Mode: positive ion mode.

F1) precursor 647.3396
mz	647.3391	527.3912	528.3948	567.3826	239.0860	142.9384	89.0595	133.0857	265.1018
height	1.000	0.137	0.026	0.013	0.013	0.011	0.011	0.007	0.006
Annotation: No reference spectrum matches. Formula: undetermined. Small ions: 133.0857 C6H13O3+, 89.0595 C4H9O2+. RT = 7.6 min

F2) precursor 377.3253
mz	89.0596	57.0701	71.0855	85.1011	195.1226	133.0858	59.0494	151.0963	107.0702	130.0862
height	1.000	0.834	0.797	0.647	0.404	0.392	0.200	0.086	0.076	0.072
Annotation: [M+H]+ of C21H44O5; a weak lead is 2-[2-[2-(2-tridecoxyethoxy)ethoxy]ethoxy]ethanol, CCCCCCCCCCCCCOCCOCCOCCOCCO or something close to it. Class: Organooxygen compounds. Confidence 0.51. RT = 7.7 min.
Structure candidates for C21H44O5 [M+H]+, most likely first: 2-[2-[2-(2-tridecoxyethoxy)ethoxy]ethoxy]ethanol, CCCCCCCCCCCCCOCCOCCOCCOCCO: 35%; none of these: 65%
Peak formulas, by exact mass: 195.1226 = C8H19O5+; 151.0963 = C6H15O4+; 107.0702 = C4H11O3+; 85.1011 = C6H13+; 71.0855 = C5H11+; 59.0494 = C3H7O+; 57.0701 = C4H9+

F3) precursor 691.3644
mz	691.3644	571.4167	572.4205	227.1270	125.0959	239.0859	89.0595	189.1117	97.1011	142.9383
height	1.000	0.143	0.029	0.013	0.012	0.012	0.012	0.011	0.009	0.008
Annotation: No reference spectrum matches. Formula: undetermined. Small ions: 125.0959 C8H13O+, 97.1011 C7H13+, 89.0595 C4H9O2+. RT = 7.6 min

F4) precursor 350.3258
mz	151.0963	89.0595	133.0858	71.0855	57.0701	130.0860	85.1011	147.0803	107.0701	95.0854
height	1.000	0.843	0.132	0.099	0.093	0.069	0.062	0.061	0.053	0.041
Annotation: [M+NH4]+ of C19H40O4; a weak lead is 2-[2-(2-tridecoxyethoxy)ethoxy]ethanol, CCCCCCCCCCCCCOCCOCCOCCO or something close to it. Class: Organooxygen compounds. Confidence 0.57. RT = 7.6 min.
Structure candidates for C19H40O4 [M+NH4]+, most likely first: 2-[2-(2-tridecoxyethoxy)ethoxy]ethanol, CCCCCCCCCCCCCOCCOCCOCCO: 57%; 2-[2-[2-(11-methyldodecoxy)ethoxy]ethoxy]ethanol, CC(C)CCCCCCCCCCOCCOCCOCCO: 7%; none of these: 36%
Peak formulas, by exact mass: 151.0963 = C6H15O4+; 107.0701 = C4H11O3+; 95.0854 = C7H11+; 85.1011 = C6H13+; 71.0855 = C5H11+; 57.0701 = C4H9+

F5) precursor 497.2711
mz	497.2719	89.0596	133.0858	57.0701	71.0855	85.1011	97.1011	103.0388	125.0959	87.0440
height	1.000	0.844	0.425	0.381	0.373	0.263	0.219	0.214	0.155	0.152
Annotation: Ion C24H42NaO9+, likely [M+Na]+ of C24H42O9; structure open. This scan alone may not settle the call. Confidence 0.85. RT = 7.7 min.
Peak formulas, by exact mass: 497.2719 = C24H42NaO9+ (precursor); 133.0858 = C6H13O3+; 125.0959 = C8H13O+; 103.0388 = C4H7O3+; 97.1011 = C7H13+; 89.0596 = C4H9O2+; 87.0440 = C4H7O2+; 85.1011 = C6H13+; 71.0855 = C5H11+; 57.0701 = C4H9+

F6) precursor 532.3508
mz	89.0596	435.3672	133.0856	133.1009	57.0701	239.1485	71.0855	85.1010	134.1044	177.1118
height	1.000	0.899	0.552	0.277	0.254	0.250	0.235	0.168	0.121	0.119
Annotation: [M+NH4]+ of C24H50O9S; a weak lead is CCCCCCCCCCCCCCOCCOCCOCCOCCOCCOS(=O)(=O)O or something close to it. Class: Organic sulfuric acids and derivatives. Confidence 0.67. RT = 7.6 min.
Structure candidates for C24H50O9S [M+NH4]+, most likely first: CCCCCCCCCCCCCCOCCOCCOCCOCCOCCOS(=O)(=O)O: 67%; none of these: 33%
Peak formulas, by exact mass: 435.3672 = C24H51O6+; 239.1485 = C10H23O6+; 177.1118 = C8H17O4+; 133.1009 = C10H13+; 133.0856 = C6H13O3+; 89.0596 = C4H9O2+; 85.1010 = C6H13+; 71.0855 = C5H11+; 57.0701 = C4H9+

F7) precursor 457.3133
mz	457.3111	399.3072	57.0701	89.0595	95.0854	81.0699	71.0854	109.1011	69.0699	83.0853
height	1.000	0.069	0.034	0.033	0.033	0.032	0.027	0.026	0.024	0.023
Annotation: Ion C23H46NaO7+, likely [M+Na]+ of C23H46O7; structure open. This ion alone may not settle the call. Confidence 0.71. RT = 7.7 min.
Peak formulas, by exact mass: 457.3111 = C23H46NaO7+ (precursor); 399.3072 = C21H44NaO5+; 109.1011 = C8H13+; 95.0854 = C7H11+; 89.0595 = C4H9O2+; 83.0853 = C6H11+; 81.0699 = C6H9+; 71.0854 = C5H11+; 69.0699 = C5H9+; 57.0701 = C4H9+

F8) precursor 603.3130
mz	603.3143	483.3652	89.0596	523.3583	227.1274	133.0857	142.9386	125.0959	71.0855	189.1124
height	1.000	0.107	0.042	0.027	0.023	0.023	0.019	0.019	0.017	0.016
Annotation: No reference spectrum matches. Formula: undetermined. Small ions: 133.0857 C6H13O3+, 125.0959 C8H13O+, 89.0596 C4H9O2+, 71.0855 C5H11+. Often a marker: 133.0857 (polyethylene glycol unit), 89.0596 (polyethylene glycol unit); isomers are possible. RT = 7.7 min

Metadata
Source given for the study: built environment
Acquired on: Q Exactive
Preparation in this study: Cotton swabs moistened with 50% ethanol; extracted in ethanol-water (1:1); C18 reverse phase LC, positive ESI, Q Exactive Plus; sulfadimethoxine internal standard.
Extract: 50% ethanol
Material: metal surface swab
Surface location: garbage_can
Method: C18 positive ESI Q Exactive Plus
Setting: research building
Data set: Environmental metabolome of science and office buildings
